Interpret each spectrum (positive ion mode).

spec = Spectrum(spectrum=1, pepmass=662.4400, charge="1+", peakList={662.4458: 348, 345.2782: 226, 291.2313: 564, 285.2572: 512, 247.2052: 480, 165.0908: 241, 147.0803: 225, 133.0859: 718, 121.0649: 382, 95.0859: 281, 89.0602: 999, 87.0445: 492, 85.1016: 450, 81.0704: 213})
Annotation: By mass alone: 95.0859 C7H11+, 89.0602 C4H9O2+, 87.0445 C4H7O2+, 85.1016 C6H13+, 81.0704 C6H9+. Often a marker: 89.0602 (polyethylene glycol unit); isomers are possible. Retention 330 s.

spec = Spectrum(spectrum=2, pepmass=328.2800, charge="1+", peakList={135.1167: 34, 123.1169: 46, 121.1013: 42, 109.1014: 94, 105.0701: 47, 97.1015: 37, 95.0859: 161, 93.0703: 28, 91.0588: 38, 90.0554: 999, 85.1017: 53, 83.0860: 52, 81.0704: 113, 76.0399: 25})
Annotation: By mass alone: 109.1014 C8H13+, 95.0859 C7H11+, 90.0554 C3H8NO2+, 85.1017 C6H13+, 83.0860 C6H11+, 81.0704 C6H9+. Retention 335 s.

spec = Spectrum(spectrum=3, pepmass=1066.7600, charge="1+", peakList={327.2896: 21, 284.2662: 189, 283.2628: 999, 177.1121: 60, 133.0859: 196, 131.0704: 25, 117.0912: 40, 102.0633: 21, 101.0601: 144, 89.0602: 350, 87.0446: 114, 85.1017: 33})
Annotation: By mass alone: 89.0602 C4H9O2+, 87.0446 C4H7O2+. Often a marker: 89.0602 (polyethylene glycol unit); isomers are possible. Retention 342 s.

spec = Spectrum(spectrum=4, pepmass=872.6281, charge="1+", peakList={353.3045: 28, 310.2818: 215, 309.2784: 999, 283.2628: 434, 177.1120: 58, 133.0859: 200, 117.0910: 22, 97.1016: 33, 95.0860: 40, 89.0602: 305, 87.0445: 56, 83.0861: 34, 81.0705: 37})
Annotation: C44H90NO15+; most likely C44H86O15 as [M+NH4]+. No structure assigned. Retention 347 s.
Chance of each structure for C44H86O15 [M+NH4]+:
CCCCCCCCC=CCCCCCCCC(=O)OCCOCCOCCOCCOCCOCCOCCOCCOCCOCCOCCOCCOCCO (in silico) (0.20)
other (0.80)
Fragment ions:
m/z 309.2784 C20H37O2+
m/z 283.2628 C18H35O2+
m/z 177.1120 C8H17O4+
m/z 89.0602 C4H9O2+
m/z 87.0445 C4H7O2+

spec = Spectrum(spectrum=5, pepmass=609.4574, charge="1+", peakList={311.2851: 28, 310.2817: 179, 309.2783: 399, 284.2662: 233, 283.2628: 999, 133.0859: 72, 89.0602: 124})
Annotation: Tentatively CCCCCCCCCCCCCCCC(=O)OCCOCCOCCOCCOCCOCCOCCOCCO or a related isomer (C32H64O10, [M+H]+). This scan alone may not settle the call. Retention 347 s.
Chance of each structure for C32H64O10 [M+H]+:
CCCCCCCCCCCCCCCC(=O)OCCOCCOCCOCCOCCOCCOCCOCCO (0.68)
other (0.32)
Fragment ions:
m/z 309.2783 C20H37O2+
m/z 283.2628 C18H35O2+
m/z 89.0602 C4H9O2+

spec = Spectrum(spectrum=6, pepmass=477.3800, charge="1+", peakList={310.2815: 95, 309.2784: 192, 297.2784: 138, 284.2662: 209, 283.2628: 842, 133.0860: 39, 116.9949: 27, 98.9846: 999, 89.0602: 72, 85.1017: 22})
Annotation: The ion is C26H53O7+. Some main peaks are unassigned, so the spectrum may be mixed. Retention 349 s.

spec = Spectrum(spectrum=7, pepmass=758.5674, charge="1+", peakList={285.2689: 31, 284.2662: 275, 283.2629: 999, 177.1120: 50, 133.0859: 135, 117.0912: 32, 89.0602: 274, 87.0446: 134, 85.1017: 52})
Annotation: Tentatively CCCCCCCCCCCCCCCC(=O)OCCOCCOCCOCCOCCOCCOCCOCCOCCOCCOCCO or a related isomer (C38H76O13, [M+NH4]+). Retention 350 s.
Chance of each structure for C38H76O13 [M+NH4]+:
CCCCCCCCCCCCCCCC(=O)OCCOCCOCCOCCOCCOCCOCCOCCOCCOCCOCCO (0.67)
other (0.33)
Fragment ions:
m/z 283.2629 C18H35O2+
m/z 177.1120 C8H17O4+
m/z 89.0602 C4H9O2+
m/z 87.0446 C4H7O2+
m/z 85.1017 C6H13+

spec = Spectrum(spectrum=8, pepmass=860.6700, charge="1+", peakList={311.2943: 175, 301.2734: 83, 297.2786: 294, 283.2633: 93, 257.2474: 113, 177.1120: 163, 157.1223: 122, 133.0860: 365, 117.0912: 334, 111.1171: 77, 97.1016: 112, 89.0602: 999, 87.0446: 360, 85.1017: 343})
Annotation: Tentatively CCCCCCCCCCCCCCCCCCOCCOCCOCCOCCOCCOCCOCCOCCOCCOCCOCCOCCOCCO or a related isomer (C44H90O14, [M+NH4]+). Likely class: Organooxygen compounds. Retention 354 s.
Fragment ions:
m/z 311.2943 C20H39O2+
m/z 301.2734 C18H37O3+
m/z 297.2786 C19H37O2+
m/z 283.2633 C18H35O2+
m/z 257.2474 C16H33O2+
m/z 177.1120 C8H17O4+
m/z 157.1223 C9H17O2+
m/z 117.0912 C6H13O2+
m/z 111.1171 C8H15+
m/z 97.1016 C7H13+
m/z 89.0602 C4H9O2+
m/z 87.0446 C4H7O2+
m/z 85.1017 C6H13+

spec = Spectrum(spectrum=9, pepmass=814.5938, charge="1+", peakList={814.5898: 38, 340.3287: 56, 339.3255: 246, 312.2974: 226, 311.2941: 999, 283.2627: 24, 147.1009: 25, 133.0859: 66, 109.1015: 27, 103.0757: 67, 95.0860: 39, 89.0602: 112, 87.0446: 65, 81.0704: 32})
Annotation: Ion formula probably C42H85O14+. What was isolated is the M+1 isotope of that ion. Retention 363 s.

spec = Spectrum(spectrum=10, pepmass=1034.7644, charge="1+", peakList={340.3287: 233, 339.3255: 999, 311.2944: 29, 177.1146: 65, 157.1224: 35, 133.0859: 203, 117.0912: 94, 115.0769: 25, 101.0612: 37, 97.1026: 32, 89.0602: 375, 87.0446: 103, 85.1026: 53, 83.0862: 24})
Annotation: By mass alone: 89.0602 C4H9O2+, 87.0446 C4H7O2+. Often a marker: 89.0602 (polyethylene glycol unit); isomers are possible. Retention 372 s.

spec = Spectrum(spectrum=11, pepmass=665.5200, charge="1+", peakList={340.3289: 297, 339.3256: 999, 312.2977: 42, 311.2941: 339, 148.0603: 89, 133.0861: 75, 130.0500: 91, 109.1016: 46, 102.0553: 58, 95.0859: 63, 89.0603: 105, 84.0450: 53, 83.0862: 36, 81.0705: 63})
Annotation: Ion formula probably C36H73O10+. Another ion of the same compound would help confirm this. Retention 376 s.
Fragment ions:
m/z 339.3256 C22H43O2+
m/z 311.2941 C20H39O2+
m/z 109.1016 C8H13+
m/z 95.0859 C7H11+
m/z 81.0705 C6H9+

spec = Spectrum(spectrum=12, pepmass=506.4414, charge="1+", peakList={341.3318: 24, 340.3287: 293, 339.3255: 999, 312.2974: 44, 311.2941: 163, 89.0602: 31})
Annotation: C28H60NO6+; most likely C28H56O6 as [M+NH4]+. No structure assigned. Some main peaks are unassigned, so the spectrum may be mixed. Retention 377 s.

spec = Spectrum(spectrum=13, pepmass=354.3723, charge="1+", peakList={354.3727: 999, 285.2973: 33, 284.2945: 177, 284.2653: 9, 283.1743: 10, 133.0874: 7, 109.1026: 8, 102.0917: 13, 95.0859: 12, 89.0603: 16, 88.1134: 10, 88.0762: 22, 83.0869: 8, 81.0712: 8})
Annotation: C23H48NO+; most likely C23H47NO as [M+H]+. No structure assigned. Likely class: Fatty Acyls. Retention 378 s.
Chance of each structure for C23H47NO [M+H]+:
amylamine-C18:0, CCCCCCCCCCCCCCCCCC(=O)NCCCCC (0.11)
N-(3-methylbutyl)octadecanamide, CCCCCCCCCCCCCCCCCC(=O)NCCC(C)C (0.09)
CCCCCCCCCCCCCCCCCC(=O)NCC(C)CC (in silico) (0.07)
other (0.73)
Fragment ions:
m/z 354.3727 precursor
m/z 284.2945 C18H38NO+
m/z 102.0917 C5H12NO+
m/z 95.0859 C7H11+
m/z 88.0762 C4H10NO+

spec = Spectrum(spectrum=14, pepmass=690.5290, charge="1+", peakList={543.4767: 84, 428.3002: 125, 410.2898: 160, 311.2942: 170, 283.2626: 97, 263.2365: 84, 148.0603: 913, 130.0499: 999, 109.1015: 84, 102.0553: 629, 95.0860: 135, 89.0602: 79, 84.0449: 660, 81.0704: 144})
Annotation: C41H72NO7+; most likely C41H71NO7 as [M+H]+. No structure assigned. Retention 381 s.
Fragment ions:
m/z 543.4767 C36H63O3+
m/z 428.3002 C23H42NO6+
m/z 410.2898 C23H40NO5+
m/z 311.2942 C20H39O2+
m/z 283.2626 C18H35O2+
m/z 263.2365 C18H31O+
m/z 148.0603 C5H10NO4+
m/z 130.0499 C5H8NO3+
m/z 109.1015 C8H13+
m/z 102.0553 C4H8NO2+
m/z 95.0860 C7H11+
m/z 84.0449 C4H6NO+
m/z 81.0704 C6H9+

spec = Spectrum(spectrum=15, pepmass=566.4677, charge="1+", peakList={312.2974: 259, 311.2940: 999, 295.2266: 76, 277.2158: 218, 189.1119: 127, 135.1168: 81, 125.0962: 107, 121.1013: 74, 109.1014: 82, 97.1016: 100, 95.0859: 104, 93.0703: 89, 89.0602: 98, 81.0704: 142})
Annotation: By mass alone: 135.1168 C10H15+, 121.1013 C9H13+, 109.1014 C8H13+, 97.1016 C7H13+, 95.0859 C7H11+, 93.0703 C7H9+, 89.0602 C4H9O2+, 81.0704 C6H9+. Retention 383 s.

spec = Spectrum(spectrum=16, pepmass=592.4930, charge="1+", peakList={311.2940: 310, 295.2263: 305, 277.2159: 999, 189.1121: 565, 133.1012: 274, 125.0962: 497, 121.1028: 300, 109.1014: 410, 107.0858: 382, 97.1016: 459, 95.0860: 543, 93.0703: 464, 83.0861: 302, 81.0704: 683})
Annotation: Ion formula probably C36H66NO5+. Retention 385 s.
Fragment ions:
m/z 311.2940 C20H39O2+
m/z 295.2263 C18H31O3+
m/z 277.2159 C18H29O2+
m/z 189.1121 C9H17O4+
m/z 125.0962 C8H13O+
m/z 109.1014 C8H13+
m/z 107.0858 C8H11+
m/z 97.1016 C7H13+
m/z 95.0860 C7H11+
m/z 93.0703 C7H9+
m/z 83.0861 C6H11+
m/z 81.0704 C6H9+

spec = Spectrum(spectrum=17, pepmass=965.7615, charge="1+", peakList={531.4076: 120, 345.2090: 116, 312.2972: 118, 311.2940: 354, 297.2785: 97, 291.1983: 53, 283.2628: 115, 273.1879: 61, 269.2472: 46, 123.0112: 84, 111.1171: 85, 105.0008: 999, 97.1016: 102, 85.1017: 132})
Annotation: By mass alone: 111.1171 C8H15+, 97.1016 C7H13+, 85.1017 C6H13+. Retention 394 s.

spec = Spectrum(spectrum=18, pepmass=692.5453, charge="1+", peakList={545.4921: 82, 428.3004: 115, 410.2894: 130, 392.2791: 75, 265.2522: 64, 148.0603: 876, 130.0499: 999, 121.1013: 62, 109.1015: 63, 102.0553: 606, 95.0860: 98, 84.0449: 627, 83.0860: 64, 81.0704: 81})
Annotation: C41H74NO7+; most likely C41H73NO7 as [M+H]+. No structure assigned. Retention 401 s.
Fragment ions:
m/z 545.4921 C36H65O3+
m/z 428.3004 C23H42NO6+
m/z 410.2894 C23H40NO5+
m/z 392.2791 C23H38NO4+
m/z 265.2522 C18H33O+
m/z 148.0603 C5H10NO4+
m/z 130.0499 C5H8NO3+
m/z 121.1013 C9H13+
m/z 109.1015 C8H13+
m/z 102.0553 C4H8NO2+
m/z 95.0860 C7H11+
m/z 84.0449 C4H6NO+
m/z 83.0860 C6H11+
m/z 81.0704 C6H9+

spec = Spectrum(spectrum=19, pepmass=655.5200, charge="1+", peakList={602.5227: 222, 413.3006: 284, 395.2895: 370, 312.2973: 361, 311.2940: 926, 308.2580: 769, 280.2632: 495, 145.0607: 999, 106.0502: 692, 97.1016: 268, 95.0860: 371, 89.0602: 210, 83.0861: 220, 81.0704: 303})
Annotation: C37H71N2O7+; most likely C37H70N2O7 as [M+H]+. No structure assigned. Retention 415 s.
Chance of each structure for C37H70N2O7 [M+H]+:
CC(C)CCCCCCCCCCCC(=O)OC(CCCCCCCCCCCC(C)C)CC(=O)NCC(=O)NC(CO)C(=O)O (0.30)
NAGlySer 15:0/17:0, CCCCCCCCCCCCCCC(=O)OC(CCCCCCCC)CCCCCCCC(=O)NCC(=O)NC(CO)C(=O)O (0.03)
other (0.67)
Fragment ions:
m/z 413.3006 C22H41N2O5+
m/z 395.2895 C22H39N2O4+
m/z 311.2940 C20H39O2+
m/z 308.2580 C19H34NO2+
m/z 280.2632 C18H34NO+
m/z 145.0607 C5H9N2O3+
m/z 106.0502 C3H8NO3+
m/z 97.1016 C7H13+
m/z 95.0860 C7H11+
m/z 83.0861 C6H11+
m/z 81.0704 C6H9+

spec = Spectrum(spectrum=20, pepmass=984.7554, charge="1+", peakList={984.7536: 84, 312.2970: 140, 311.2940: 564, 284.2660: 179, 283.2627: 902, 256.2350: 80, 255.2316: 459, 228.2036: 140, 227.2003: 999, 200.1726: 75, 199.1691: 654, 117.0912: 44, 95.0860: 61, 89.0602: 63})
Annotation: Tentatively CCCCCCCCCCCCCCCC(=O)OCCOCCOCCOCCOCCOCCOCCOCCOCCOCCOCCOCCOC(=O)CCCCCCCCCCC or a related isomer (C52H102O15, [M+NH4]+). Likely class: Glycerolipids. Retention 431 s.
Chance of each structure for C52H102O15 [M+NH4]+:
CCCCCCCCCCCCCCCC(=O)OCCOCCOCCOCCOCCOCCOCCOCCOCCOCCOCCOCCOC(=O)CCCCCCCCCCC (0.64)
other (0.36)
Fragment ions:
m/z 984.7536 precursor
m/z 311.2940 C20H39O2+
m/z 283.2627 C18H35O2+
m/z 255.2316 C16H31O2+
m/z 227.2003 C14H27O2+
m/z 199.1691 C12H23O2+
m/z 117.0912 C6H13O2+
m/z 95.0860 C7H11+

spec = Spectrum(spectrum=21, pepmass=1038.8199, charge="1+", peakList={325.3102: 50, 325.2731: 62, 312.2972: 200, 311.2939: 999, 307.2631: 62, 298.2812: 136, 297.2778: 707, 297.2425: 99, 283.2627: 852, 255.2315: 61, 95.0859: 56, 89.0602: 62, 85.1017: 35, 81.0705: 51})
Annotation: By mass alone: 95.0859 C7H11+, 89.0602 C4H9O2+, 81.0705 C6H9+. Retention 433 s.

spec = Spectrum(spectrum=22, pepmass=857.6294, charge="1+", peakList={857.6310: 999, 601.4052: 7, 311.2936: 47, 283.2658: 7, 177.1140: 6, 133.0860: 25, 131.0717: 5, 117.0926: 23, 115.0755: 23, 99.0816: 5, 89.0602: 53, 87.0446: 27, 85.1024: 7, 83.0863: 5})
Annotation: C46H90NaO12+; most likely C46H90O12 as [M+Na]+. No structure assigned. Likely class: Glycerolipids. Another ion of the same compound would help confirm this. Retention 439 s.
Fragment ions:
m/z 857.6310 precursor
m/z 311.2936 C20H39O2+
m/z 115.0755 C6H11O2+
m/z 99.0816 C6H11O+
m/z 87.0446 C4H7O2+
m/z 83.0863 C6H11+

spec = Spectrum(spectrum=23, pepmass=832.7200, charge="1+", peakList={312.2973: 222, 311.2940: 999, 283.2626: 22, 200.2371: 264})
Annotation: Ion formula probably C48H98NO9+. Retention 446 s.
Fragment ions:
m/z 311.2940 C20H39O2+
m/z 200.2371 C13H30N+

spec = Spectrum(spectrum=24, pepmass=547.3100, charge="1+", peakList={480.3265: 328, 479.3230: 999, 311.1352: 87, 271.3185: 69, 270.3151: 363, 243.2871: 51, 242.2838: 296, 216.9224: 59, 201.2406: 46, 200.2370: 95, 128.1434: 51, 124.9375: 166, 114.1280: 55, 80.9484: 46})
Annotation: By mass alone: 128.1434 C8H18N+, 114.1280 C7H16N+. Retention 462 s.

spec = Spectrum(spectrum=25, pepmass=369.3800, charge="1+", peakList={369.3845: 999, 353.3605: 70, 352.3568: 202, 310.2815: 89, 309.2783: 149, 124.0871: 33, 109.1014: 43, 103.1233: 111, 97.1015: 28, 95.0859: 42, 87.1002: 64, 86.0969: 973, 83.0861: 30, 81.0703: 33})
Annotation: C23H49N2O+; most likely C23H48N2O as [M+H]+. No structure assigned. Retention 465 s.
Fragment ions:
m/z 369.3845 precursor
m/z 352.3568 C23H46NO+
m/z 109.1014 C8H13+
m/z 103.1233 C5H15N2+
m/z 95.0859 C7H11+
m/z 86.0969 C5H12N+

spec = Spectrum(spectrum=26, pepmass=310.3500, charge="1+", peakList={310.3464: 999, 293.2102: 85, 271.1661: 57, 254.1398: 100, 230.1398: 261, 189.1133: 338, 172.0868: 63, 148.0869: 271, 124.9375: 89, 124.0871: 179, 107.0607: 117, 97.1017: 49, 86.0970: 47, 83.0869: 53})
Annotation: By mass alone: 107.0607 C6H7N2+, 97.1017 C7H13+, 86.0970 C5H12N+. Retention 466 s.

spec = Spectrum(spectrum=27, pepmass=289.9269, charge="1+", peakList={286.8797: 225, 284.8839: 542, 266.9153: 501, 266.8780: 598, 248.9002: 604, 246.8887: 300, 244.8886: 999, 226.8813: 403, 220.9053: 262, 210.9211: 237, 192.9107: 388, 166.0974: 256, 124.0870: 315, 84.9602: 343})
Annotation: Likely inorganic or metal-containing ion. Retention 471 s.

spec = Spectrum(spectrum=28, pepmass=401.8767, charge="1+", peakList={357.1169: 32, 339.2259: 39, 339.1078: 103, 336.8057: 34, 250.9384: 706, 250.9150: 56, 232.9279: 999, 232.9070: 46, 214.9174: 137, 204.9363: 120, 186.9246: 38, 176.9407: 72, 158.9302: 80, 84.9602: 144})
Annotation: Likely inorganic or metal-containing ion. Retention 474 s.

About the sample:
Sample origin: Homo sapiens
Instrument: Q Exactive
Preparation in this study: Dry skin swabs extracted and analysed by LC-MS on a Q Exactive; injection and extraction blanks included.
Time: 12 days since placement
Clinical group: post rupture
Material: skin swab, left hip (dry swab)
Dataset: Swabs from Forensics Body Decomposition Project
